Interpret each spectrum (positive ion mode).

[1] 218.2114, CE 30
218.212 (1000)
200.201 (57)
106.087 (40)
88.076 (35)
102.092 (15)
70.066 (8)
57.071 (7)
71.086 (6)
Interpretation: [M+H]+ of C12H27NO2; best candidate, uncertain: 2-[2-hydroxyethyl(octyl)amino]ethanol, CCCCCCCCN(CCO)CCO. Class: Organonitrogen compounds. (p = 0.59). tR 193 s.
Structure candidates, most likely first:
- 2-[2-hydroxyethyl(octyl)amino]ethanol, CCCCCCCCN(CCO)CCO as [M+H]+: 59%
- Dodecanoic acid, CCCCCCCCCCCC(=O)O as [M+NH4]+: 7%
- not listed: 34%
Peak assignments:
- m/z 57.071 C4H9+
- m/z 70.066 C4H8N+
- m/z 71.086 C5H11+
- m/z 88.076 C4H10NO+
- m/z 102.092 C5H12NO+
- m/z 106.087 C4H12NO2+
- m/z 200.201 C12H26NO+
- m/z 218.212 C12H28NO2+ precursor

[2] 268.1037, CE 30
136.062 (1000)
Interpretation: Tentative composition C10H14N5O4+. (p = 0.90). tR 194 s.
Structure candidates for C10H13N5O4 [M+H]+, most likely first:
- 2-(hydroxymethyl)-5-(2-imino-1H-purin-9-yl)oxolane-3,4-diol, N=c1nc2c(c[nH]1)ncn2C1OC(CO)C(O)C1O: 11%
- Adenosine, Nc1ncnc2c1ncn2C1OC(CO)C(O)C1O: 8%
- 2-(6-aminopurin-9-yl)-5-methoxyoxolane-3,4-diol, COC1OC(n2cnc3c(N)ncnc32)C(O)C1O: 6%
- not listed: 75%
Peak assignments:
- m/z 136.062 C5H6N5+

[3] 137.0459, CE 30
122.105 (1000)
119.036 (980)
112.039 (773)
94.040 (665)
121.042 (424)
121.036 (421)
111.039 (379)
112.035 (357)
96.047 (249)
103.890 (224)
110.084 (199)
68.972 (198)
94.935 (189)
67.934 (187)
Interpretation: Ion formula C5H5N4O+; adduct and structure open. Much of the strong signal is not assigned to this ion. tR 194 s.

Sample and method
Organism: Mus musculus
Instrument: Thermo Q Exactive HF-X Orbitrap
Study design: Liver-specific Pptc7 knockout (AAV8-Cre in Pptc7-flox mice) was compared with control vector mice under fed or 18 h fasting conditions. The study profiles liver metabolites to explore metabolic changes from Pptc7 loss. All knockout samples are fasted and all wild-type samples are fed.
Sample metadata: extract: acetonitrile/methanol/water 4/4/2; material: Liver; method: HILIC positive mode; genotype: hepatic Pptc7 knockout; treatment: fasting 18 h
Data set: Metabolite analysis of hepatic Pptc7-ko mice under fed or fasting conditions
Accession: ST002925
